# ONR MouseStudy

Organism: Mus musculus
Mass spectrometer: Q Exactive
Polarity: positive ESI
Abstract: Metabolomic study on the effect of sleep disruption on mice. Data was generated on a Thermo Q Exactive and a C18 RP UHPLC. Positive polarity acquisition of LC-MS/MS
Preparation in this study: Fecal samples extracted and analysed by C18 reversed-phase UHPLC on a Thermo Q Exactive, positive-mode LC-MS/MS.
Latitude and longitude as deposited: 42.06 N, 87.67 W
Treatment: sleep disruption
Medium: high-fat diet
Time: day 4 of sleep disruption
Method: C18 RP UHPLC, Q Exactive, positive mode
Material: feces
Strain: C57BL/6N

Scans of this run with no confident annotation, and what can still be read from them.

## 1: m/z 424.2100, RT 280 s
m/z 69.070 : 4; 75.027 : 4; 81.070 : 5 C6H9+; 90.977 : 32; 95.086 : 13 C7H11+; 105.070 : 3; 107.086 : 7 C8H11+; 109.101 : 17 C8H13+; 111.081 : 4 C7H11O+; 119.086 : 5 C9H11+; 121.101 : 13 C9H13+; 133.101 : 4 C10H13+; 135.117 : 5 C10H15+; 145.101 : 5 C11H13+; 147.116 : 6 C11H15+; 148.004 : 100; 149.133 : 4; 151.075 : 11 C9H11O2+; 157.102 : 4 C12H13+; 159.117 : 4; 173.133 : 4; 175.149 : 3; 187.148 : 11 C14H19+; 189.164 : 6 C14H21+; 191.107 : 4 C12H15O2+; 201.165 : 10 C15H21+; 220.935 : 22; 230.157 : 5 C12H24NOS+; 271.168 : 3; 288.921 : 7; 296.014 : 3; 380.227 : 7; 407.333 : 5; 424.211 : 46 C20H35NNaO5S+ (precursor)
ID: Likely formula C20H35NO5S ([M+Na]+, ion C20H35NNaO5S+). (p = 0.77)

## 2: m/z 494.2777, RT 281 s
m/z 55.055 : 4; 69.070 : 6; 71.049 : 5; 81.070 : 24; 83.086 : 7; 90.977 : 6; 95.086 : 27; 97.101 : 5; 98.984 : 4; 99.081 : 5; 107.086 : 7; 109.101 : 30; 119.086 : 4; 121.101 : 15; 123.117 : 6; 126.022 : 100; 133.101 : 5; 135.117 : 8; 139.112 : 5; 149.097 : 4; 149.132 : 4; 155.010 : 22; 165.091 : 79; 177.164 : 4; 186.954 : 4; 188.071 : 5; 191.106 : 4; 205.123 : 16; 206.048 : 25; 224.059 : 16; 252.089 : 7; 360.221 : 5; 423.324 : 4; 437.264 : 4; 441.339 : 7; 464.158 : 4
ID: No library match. No formula scored well. Low-mass fragments fit 135.117 C10H15+, 133.101 C10H13+, 123.117 C9H15+, 121.101 C9H13+, 109.101 C8H13+, 107.086 C8H11+, 95.086 C7H11+, 83.086 C6H11+, 81.070 C6H9+, 69.070 C5H9+.

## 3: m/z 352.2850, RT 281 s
m/z 80.948 : 6; 81.070 : 10 C6H9+; 85.065 : 8 C5H9O+; 90.977 : 26; 91.927 : 5; 95.086 : 7 C7H11+; 107.086 : 10 C8H11+; 109.101 : 5 C8H13+; 119.086 : 6 C9H11+; 121.101 : 9 C9H13+; 124.865 : 6; 131.086 : 6 C10H11+; 133.101 : 6 C10H13+; 147.117 : 9 C11H15+; 149.133 : 9 C11H17+; 151.112 : 23 C10H15O+; 157.101 : 8 C12H13+; 159.117 : 9 C12H15+; 187.148 : 6 C14H19+; 199.148 : 8; 225.164 : 7; 230.140 : 10; 281.226 : 47 C21H29+ (H9NO3 lost); 299.237 : 100 C21H31O+ (2 H2O + NH3 lost); 300.240 : 22; 317.247 : 98 C21H33O2+ (H2O + NH3 lost); 318.251 : 23; 335.233 : 6; 352.287 : 34 C21H38NO3+ (precursor)
ID: Likely formula C21H34O3 ([M+NH4]+, ion C21H38NO3+). (p = 0.90).
Ranked candidates for C21H34O3 [M+NH4]+: 5alpha-pregnan-3alpha,11beta-diol-20-one, CC(=O)C1CCC2C3CCC4CC(O)CCC4(C)C3C(O)CC12C: 0.14 | CC(=O)C1CCC2C3CC(O)C4CC(O)CCC4(C)C3CCC12C: 0.10 | 3alpha,12alpha-Dihydroxy-5beta-pregnan-20-one, CC(=O)C1CCC2C3CCC4CC(O)CCC4(C)C3CC(O)C12C: 0.04 | CC(=O)C1(O)CCC2C3CCC4CC(O)CCC4(C)C3CCC21C: 0.04 | none of these: 0.68

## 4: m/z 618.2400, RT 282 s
m/z 54.935 : 6; 59.050 : 10 C3H7O+; 92.964 : 6 CHO3S+; 117.090 : 7 C6H13O2+; 148.004 : 100; 172.943 : 8; 395.257 : 34; 396.262 : 8; 484.249 : 12; 520.269 : 28 C26H43NNaO6S+ (H2O4S lost); 521.274 : 8; 578.308 : 7
ID: Tentatively 3-Sulfocholyltaurine, CC(CCC(=O)NCCS(=O)(=O)O)C1CCC2C3C(O)CC4CC(OS(=O)(=O)O)CCC4(C)C3CC(O)C12C or a related isomer (C26H45NO10S2, [M+Na]+). Class: Steroids and steroid derivatives. (p = 0.51).
Ranked candidates for C26H45NO10S2 [M+Na]+: 3-Sulfocholyltaurine, CC(CCC(=O)NCCS(=O)(=O)O)C1CCC2C3C(O)CC4CC(OS(=O)(=O)O)CCC4(C)C3CC(O)C12C: 0.13 | CC(CCC(=O)NCCS(=O)(=O)O)C1CCC2C3C(OS(=O)(=O)O)CC4CC(O)CCC4(C)C3CC(O)C12C: 0.09 | CC(CCC(=O)NCCS(=O)(=O)O)C1CCC2C3C(OS(=O)(=O)O)C(O)C4CC(O)CCC4(C)C3CCC12C: 0.07 | none of these: 0.71

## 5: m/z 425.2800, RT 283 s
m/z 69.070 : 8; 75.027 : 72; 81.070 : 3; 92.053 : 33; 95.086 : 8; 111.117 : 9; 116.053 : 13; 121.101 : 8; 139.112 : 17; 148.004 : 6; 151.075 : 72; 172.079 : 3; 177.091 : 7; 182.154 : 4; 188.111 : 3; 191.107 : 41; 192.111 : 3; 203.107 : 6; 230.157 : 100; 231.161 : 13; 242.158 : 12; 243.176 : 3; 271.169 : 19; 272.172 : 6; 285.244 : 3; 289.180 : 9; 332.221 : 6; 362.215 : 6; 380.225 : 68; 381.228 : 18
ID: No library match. No formula scored well. Low-mass fragments fit 121.101 C9H13+, 111.117 C8H15+, 95.086 C7H11+, 69.070 C5H9+.

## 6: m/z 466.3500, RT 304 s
m/z 57.070 : 7 C4H9+; 67.055 : 10 C5H7+; 69.070 : 9 C5H9+; 75.027 : 7; 81.070 : 21 C6H9+; 83.086 : 4 C6H11+; 93.070 : 13 C7H9+; 95.085 : 20 C7H11+; 97.065 : 7 C6H9O+; 107.086 : 16 C8H11+; 109.101 : 13 C8H13+; 113.060 : 4 C6H9O2+; 119.085 : 4; 121.101 : 19 C9H13+; 123.117 : 7 C9H15+; 126.022 : 100; 131.085 : 4 C10H11+; 133.101 : 4; 135.117 : 14 C10H15+; 147.117 : 9 C11H15+; 149.132 : 8 C11H17+; 151.076 : 4 C9H11O2+; 159.118 : 7 C12H15+; 161.133 : 14 C12H17+; 173.132 : 4 C13H17+; 177.163 : 15 C13H21+; 187.148 : 14 C14H19+; 205.159 : 10 C14H21O+; 206.048 : 10; 215.179 : 4 C16H23+; 223.169 : 20 C14H23O2+; 224.059 : 8; 348.185 : 13; 413.305 : 31 C27H41O3+ (2 H2O + NH3 lost); 414.310 : 9; 430.313 : 9
ID: Best ion formula, uncertain: C27H48NO5+. A better scan would help confirm this. (p = 0.76).
Ranked candidates for C27H44O5 [M+NH4]+: CC(=CCCC(C)C1CCC2C3C(O)CC4CC(O)CCC4(C)C3CC(O)C12C)C(=O)O: 0.22 | C=CCC1C(O)C2C(CC(O)C3(C)C(C(C)CCC(=O)O)CCC23)C2(C)CCC(O)CC12: 0.05 | none of these: 0.73

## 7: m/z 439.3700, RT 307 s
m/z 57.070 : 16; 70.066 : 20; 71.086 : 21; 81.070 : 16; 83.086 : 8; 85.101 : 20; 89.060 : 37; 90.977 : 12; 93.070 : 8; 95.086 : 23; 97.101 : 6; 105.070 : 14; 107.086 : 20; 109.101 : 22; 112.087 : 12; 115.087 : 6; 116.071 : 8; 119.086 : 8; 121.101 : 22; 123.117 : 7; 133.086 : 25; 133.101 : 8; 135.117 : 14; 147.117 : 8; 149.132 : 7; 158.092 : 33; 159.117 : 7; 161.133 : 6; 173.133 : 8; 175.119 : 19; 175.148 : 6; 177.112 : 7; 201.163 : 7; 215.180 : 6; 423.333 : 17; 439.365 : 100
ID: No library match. No formula scored well. Low-mass fragments fit 173.133 C13H17+, 161.133 C12H17+, 159.117 C12H15+, 149.132 C11H17+, 147.117 C11H15+, 135.117 C10H15+, 133.101 C10H13+, 123.117 C9H15+, 121.101 C9H13+, 119.086 C9H11+, 116.071 C5H10NO2+, 115.087 C5H11N2O+, 109.101 C8H13+, 107.086 C8H11+, 105.070 C8H9+, 97.101 C7H13+, 95.086 C7H11+, 93.070 C7H9+, 89.060 C4H9O2+, 85.101 C6H13+, 83.086 C6H11+, 81.070 C6H9+, 71.086 C5H11+, 70.066 C4H8N+, 57.070 C4H9+. Possible markers: 89.060 (polyethylene glycol unit), 70.066 (proline immonium).

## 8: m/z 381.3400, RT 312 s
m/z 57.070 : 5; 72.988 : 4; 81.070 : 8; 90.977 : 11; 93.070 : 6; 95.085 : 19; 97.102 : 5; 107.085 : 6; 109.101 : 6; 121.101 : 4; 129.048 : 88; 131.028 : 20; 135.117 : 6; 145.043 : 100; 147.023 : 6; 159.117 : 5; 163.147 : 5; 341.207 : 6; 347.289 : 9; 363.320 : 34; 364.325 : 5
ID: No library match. No formula scored well. Low-mass fragments fit 159.117 C12H15+, 135.117 C10H15+, 109.101 C8H13+, 107.085 C8H11+, 97.102 C7H13+, 95.085 C7H11+, 93.070 C7H9+, 81.070 C6H9+.

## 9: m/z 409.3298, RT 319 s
m/z 57.070 : 20 C4H9+; 59.061 : 4; 67.055 : 3; 69.070 : 4 C5H9+; 71.086 : 14 C5H11+; 81.070 : 20 C6H9+; 83.086 : 5 C6H11+; 85.101 : 10 C6H13+; 89.060 : 91; 90.977 : 33; 93.070 : 5 C7H9+; 95.086 : 22 C7H11+; 97.101 : 14 C7H13+; 105.070 : 3; 107.086 : 13 C8H11+; 109.101 : 15 C8H13+; 113.000 : 15; 121.101 : 14 C9H13+; 123.117 : 6 C9H15+; 133.086 : 55; 135.117 : 5 C10H15+; 145.101 : 3; 148.004 : 5; 149.023 : 6; 149.133 : 3; 151.097 : 3; 159.116 : 4 C12H15+; 163.149 : 4 C12H19+; 169.026 : 21; 177.113 : 5; 189.164 : 5 C14H21+; 239.149 : 43; 310.164 : 3; 352.127 : 13; 393.321 : 11; 409.329 : 100 C25H45O4+ (precursor)
ID: Best ion formula, uncertain: C25H45O4+. This ion alone may not settle the call. (p = 0.78)

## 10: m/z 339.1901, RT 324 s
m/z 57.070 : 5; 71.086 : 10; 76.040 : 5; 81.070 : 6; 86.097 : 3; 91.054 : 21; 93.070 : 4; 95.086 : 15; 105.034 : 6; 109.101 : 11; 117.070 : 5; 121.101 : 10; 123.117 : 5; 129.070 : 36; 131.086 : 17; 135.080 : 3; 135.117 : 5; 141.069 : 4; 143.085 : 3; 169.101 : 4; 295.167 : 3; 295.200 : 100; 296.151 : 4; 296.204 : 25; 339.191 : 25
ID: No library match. Ranked ion formulas (unconfirmed): C17H27N2O5+ (93% of fragment height). Losses from the precursor: CO2 to 295.200. Low-mass fragments fit 135.117 C10H15+, 131.086 C10H11+, 129.070 C10H9+, 121.101 C9H13+, 117.070 C9H9+, 109.101 C8H13+, 95.086 C7H11+, 91.054 C7H7+, 81.070 C6H9+, 76.040 C2H6NO2+, 71.086 C5H11+, 57.070 C4H9+. Possible markers: 91.054 (benzyl or tropylium).

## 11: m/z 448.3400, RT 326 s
m/z 57.070 : 37 C4H9+; 59.061 : 7; 69.070 : 4; 71.086 : 37 C5H11+; 73.029 : 11 C3H5O2+; 73.065 : 4; 80.055 : 9; 83.086 : 4; 85.101 : 24 C6H13+; 87.044 : 12 C4H7O2+; 89.060 : 100; 95.086 : 9 C7H11+; 102.068 : 7; 120.081 : 9 C8H10N+; 121.101 : 3; 133.086 : 55; 151.076 : 20 C9H11O2+; 165.091 : 9 C10H13O2+; 177.112 : 20; 197.081 : 22 C10H13O4+; 221.139 : 3
ID: Best ion formula, uncertain: C27H46NO4+. A better scan would help confirm this. (p = 0.74)

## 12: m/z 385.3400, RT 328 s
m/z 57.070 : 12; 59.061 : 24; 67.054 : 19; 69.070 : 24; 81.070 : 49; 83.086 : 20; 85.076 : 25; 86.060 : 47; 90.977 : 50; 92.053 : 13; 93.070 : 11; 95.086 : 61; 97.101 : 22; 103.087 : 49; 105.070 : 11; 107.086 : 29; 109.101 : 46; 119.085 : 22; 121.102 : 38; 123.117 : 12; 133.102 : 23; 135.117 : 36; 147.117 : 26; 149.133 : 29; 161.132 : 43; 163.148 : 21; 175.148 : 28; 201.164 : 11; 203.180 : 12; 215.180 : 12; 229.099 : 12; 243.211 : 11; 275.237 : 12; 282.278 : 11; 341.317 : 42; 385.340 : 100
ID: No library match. No formula scored well. Low-mass fragments fit 163.148 C12H19+, 161.132 C12H17+, 149.133 C11H17+, 147.117 C11H15+, 135.117 C10H15+, 133.102 C10H13+, 123.117 C9H15+, 121.102 C9H13+, 119.085 C9H11+, 109.101 C8H13+, 107.086 C8H11+, 105.070 C8H9+, 103.087 C4H11N2O+, 97.101 C7H13+, 95.086 C7H11+, 93.070 C7H9+, 86.060 C4H8NO+, 85.076 C4H9N2+, 83.086 C6H11+, 81.070 C6H9+, 69.070 C5H9+, 67.054 C5H7+, 59.061 C2H7N2+, 57.070 C4H9+.

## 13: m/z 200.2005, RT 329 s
m/z 69.070 : 13 C5H9+; 72.081 : 3; 74.097 : 35 C4H12N+; 83.086 : 6 C6H11+; 100.076 : 11 C5H10NO+; 111.117 : 8 C8H15+ (C4H11NO lost); 115.979 : 6; 117.959 : 9; 128.143 : 100 C8H18N+ (C4H8O lost); 128.951 : 3; 131.974 : 22; 132.991 : 8; 134.986 : 6; 135.970 : 6; 141.139 : 10; 149.985 : 9; 158.154 : 8 C9H20NO+ (C3H6 lost); 159.969 : 12; 170.178 : 14; 177.980 : 8; 200.201 : 15 C12H26NO+ (precursor)
ID: Likely formula C12H25NO ([M+H]+, ion C12H26NO+). (p = 0.89)

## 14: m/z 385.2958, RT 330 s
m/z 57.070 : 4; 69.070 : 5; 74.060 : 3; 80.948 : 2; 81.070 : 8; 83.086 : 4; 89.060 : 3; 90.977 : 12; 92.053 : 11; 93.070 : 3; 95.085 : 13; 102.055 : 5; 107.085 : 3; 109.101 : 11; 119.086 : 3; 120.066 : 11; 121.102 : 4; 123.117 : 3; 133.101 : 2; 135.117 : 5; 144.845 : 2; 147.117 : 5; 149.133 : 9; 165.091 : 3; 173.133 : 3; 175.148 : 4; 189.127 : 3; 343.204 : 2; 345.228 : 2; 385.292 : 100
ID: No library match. No formula scored well. Low-mass fragments fit 173.133 C13H17+, 149.133 C11H17+, 147.117 C11H15+, 135.117 C10H15+, 133.101 C10H13+, 123.117 C9H15+, 121.102 C9H13+, 120.066 C4H10NO3+, 119.086 C9H11+, 109.101 C8H13+, 107.085 C8H11+, 102.055 C4H8NO2+, 95.085 C7H11+, 93.070 C7H9+, 89.060 C4H9O2+, 83.086 C6H11+, 81.070 C6H9+, 74.060 C3H8NO+, 69.070 C5H9+, 57.070 C4H9+. Possible markers: 89.060 (polyethylene glycol unit).

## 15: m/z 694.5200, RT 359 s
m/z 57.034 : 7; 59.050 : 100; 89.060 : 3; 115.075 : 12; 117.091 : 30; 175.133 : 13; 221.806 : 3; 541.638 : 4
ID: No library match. Ranked ion formulas (unconfirmed): C47H68NO3+ (79% of fragment height). Low-mass fragments fit 59.050 C3H7O+, 57.034 C3H5O+.

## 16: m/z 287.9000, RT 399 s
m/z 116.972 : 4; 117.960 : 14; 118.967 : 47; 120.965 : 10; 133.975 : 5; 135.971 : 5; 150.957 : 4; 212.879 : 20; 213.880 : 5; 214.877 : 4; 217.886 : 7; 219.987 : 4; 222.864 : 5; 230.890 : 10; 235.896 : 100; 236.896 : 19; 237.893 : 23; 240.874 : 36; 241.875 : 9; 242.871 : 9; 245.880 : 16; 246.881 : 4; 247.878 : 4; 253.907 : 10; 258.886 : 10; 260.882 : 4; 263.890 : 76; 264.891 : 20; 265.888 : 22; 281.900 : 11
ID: Reads as inorganic or metal-containing ion. (p = 0.80)
